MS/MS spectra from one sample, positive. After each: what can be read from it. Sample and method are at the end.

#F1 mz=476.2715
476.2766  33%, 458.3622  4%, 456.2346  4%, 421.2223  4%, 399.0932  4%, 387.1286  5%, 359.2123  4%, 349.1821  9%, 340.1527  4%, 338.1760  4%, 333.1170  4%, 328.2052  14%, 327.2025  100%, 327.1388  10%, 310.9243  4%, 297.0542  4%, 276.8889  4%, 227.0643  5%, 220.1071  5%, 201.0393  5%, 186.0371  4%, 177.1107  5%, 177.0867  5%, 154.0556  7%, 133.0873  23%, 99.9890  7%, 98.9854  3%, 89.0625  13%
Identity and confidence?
Tentative composition C20H38N5O8+. This spectrum alone may not be enough to confirm it. Elutes at 2.4 min.
Peak formulas, by exact mass: m/z 177.0867 C6H13N2O4+ | m/z 220.1071 C11H14N3O2+ | m/z 359.2123 C12H31N4O8+

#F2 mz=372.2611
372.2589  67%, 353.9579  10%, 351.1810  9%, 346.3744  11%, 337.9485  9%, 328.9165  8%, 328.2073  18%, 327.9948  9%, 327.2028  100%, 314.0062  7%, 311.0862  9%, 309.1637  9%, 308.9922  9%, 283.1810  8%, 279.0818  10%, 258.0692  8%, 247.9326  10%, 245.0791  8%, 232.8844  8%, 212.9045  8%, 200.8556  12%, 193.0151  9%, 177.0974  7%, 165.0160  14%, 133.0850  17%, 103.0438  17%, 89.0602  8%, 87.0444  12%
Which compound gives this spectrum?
Mass differences fit C2H7N to 327.2028. Fragments with one fitting formula: 89.0602 C4H9O2+, 87.0444 C4H7O2+. Elutes at 2.4 min.

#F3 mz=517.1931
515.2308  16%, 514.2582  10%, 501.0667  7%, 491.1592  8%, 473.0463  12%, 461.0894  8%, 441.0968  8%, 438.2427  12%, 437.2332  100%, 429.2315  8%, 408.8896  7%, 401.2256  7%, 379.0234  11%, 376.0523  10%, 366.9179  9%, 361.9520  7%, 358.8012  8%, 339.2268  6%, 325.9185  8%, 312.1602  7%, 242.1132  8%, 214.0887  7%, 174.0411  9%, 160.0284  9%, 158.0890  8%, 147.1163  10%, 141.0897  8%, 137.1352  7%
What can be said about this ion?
Mass differences fit SO3 to 437.2332. Fragments with one fitting formula: 147.1163 C11H15+. Elutes at 2.5 min.

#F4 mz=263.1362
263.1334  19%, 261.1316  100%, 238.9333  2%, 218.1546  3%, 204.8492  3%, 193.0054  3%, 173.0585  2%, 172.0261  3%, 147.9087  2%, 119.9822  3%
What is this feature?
Tentative composition C12H20N2NaO3+. This ion alone may not settle the call. Elutes at 1.8 min.

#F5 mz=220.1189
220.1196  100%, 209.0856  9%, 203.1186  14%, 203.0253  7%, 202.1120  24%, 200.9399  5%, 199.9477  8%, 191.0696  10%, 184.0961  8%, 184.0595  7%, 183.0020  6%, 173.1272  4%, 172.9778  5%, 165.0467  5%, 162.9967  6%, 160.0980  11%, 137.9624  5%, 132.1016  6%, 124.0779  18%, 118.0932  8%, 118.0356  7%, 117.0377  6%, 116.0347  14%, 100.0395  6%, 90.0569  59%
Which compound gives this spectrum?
Mass differences fit C2H4O2 to 160.0980. Fragments with one fitting formula: 116.0347 C4H6NO3+, 100.0395 C4H6NO2+. Elutes at 0.9 min.

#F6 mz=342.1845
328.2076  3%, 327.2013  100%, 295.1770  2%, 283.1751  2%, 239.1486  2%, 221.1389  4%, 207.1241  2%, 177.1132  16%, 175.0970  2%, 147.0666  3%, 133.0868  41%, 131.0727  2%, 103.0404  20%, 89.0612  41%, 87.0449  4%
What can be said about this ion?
Reads as magnesium adduct ion (MgC18H28N3S+). Elutes at 2.4 min.

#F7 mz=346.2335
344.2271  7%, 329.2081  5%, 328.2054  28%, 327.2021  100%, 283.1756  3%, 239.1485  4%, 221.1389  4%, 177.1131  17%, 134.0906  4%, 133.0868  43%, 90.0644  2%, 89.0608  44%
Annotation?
Tentative composition C14H34NO8+. The selected precursor is its M+2 isotope peak. Elutes at 2.4 min.

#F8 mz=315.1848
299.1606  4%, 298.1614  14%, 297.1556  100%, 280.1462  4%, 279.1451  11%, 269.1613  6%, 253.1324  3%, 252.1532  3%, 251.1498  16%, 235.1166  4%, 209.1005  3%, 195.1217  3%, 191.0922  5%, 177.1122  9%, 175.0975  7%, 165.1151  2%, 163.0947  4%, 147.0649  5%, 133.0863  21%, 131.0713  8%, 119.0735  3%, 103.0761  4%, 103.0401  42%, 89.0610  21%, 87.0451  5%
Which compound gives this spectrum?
Reads as magnesium adduct ion (MgC15H31O3S+). Elutes at 2.2 min.

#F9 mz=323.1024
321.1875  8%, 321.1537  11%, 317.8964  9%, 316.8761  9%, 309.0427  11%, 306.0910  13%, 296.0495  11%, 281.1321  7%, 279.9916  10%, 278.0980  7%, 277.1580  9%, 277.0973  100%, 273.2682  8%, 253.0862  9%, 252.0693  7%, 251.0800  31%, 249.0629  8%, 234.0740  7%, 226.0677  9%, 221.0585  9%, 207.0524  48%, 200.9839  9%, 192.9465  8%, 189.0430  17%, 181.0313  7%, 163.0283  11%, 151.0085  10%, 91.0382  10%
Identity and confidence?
Likely formula C18H14N2O4 ([M+H]+, ion C18H15N2O4+). Elutes at 1.8 min.
Peak formulas, by exact mass: m/z 91.0382 C3H7O3+ | m/z 207.0524 C10H9NO4+• | m/z 221.0585 C15H9O2+ | m/z 251.0800 C15H11N2O2+ (C3H4O2 lost) | m/z 277.0973 C17H13N2O2+ (CH2O2 lost)

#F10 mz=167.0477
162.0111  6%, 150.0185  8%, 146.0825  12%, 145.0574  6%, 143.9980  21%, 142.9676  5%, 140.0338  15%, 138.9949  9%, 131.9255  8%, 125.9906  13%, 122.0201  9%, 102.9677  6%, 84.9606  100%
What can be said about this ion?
Reads as calcium adduct ion (CaC4H12N2ONa+). Elutes at 1.0 min.

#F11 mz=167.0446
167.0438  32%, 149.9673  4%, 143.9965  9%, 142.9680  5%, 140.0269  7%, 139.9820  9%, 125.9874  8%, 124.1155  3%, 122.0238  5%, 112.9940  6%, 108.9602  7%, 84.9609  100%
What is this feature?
Tentative composition C7H7N2O3+. A better scan would help confirm this. Some main peaks are unassigned, so the spectrum may be mixed. Elutes at 1.1 min.

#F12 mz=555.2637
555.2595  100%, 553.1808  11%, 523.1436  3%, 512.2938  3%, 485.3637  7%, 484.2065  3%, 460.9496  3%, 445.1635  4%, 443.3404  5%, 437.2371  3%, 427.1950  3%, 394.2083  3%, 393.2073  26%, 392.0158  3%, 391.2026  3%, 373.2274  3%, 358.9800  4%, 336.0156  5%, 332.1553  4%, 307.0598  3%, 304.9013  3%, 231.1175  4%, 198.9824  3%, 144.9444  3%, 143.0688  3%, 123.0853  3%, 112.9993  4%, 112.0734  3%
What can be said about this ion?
Tentative composition C22H44NaO14+. A better scan would help confirm this. Elutes at 2.4 min.

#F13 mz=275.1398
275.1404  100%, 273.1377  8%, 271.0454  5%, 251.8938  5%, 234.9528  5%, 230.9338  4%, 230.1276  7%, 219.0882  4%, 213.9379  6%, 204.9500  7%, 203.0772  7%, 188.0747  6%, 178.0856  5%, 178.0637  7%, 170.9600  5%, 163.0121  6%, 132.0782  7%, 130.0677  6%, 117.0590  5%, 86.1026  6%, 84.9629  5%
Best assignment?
Tentative composition C15H19N2O3+. A better scan would help confirm this. Elutes at 2.5 min.

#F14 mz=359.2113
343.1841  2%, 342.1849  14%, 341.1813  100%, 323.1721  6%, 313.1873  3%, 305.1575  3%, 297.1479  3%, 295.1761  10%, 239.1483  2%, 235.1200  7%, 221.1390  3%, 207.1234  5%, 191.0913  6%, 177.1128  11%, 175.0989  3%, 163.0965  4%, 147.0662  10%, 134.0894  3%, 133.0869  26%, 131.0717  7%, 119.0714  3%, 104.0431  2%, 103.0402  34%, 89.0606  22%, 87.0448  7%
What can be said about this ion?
Reads as magnesium adduct ion (MgC17H35O4S+). Elutes at 2.4 min.

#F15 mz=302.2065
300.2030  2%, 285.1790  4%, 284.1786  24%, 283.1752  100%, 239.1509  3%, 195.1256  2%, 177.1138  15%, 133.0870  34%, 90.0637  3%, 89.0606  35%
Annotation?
Reads as magnesium adduct ion (MgC16H31O2Na+). Elutes at 2.2 min.

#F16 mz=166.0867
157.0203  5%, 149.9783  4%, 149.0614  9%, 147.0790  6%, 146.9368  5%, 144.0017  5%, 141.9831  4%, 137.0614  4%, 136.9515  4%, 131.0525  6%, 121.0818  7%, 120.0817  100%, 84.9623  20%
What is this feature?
Tentative composition C9H12NO2+. A better scan would help confirm this. Elutes at 0.6 min.

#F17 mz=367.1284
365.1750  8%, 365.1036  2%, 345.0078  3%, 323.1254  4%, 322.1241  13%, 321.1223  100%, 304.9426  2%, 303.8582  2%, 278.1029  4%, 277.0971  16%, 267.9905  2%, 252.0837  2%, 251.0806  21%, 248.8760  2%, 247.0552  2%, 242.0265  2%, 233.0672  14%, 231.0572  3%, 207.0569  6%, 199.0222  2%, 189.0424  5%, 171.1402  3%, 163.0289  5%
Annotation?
Likely formula C20H18N2O5 ([M+H]+, ion C20H19N2O5+). A better scan would help confirm this. Elutes at 2.2 min.
Peak formulas, by exact mass: m/z 233.0672 C12H11NO4+• | m/z 251.0806 C15H11N2O2+ | m/z 277.0971 C17H13N2O2+ (C3H6O3 lost) | m/z 321.1223 C19H17N2O3+ (CH2O2 lost)

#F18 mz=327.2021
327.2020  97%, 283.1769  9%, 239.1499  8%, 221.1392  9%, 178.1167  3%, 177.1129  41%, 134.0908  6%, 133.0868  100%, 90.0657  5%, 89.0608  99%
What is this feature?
Composition C14H31O8+; not identified further. A better scan would help confirm this. Elutes at 2.4 min.

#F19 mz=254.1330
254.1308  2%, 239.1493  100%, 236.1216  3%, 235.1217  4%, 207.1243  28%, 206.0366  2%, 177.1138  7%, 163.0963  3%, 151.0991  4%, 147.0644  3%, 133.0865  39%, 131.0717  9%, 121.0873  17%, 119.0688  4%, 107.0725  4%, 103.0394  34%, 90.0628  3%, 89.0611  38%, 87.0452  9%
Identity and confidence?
Unknown. Elutes at 1.8 min.

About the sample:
Species: Homo sapiens
Mass spectrometer: maXis
Preparation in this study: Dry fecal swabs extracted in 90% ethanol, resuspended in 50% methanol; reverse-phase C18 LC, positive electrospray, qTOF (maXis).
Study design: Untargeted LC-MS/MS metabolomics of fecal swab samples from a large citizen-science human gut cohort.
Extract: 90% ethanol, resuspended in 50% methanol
Clinical group: unhealthy (not otherwise specified)
Material: feces
Data set: AmericanGut3K dataset
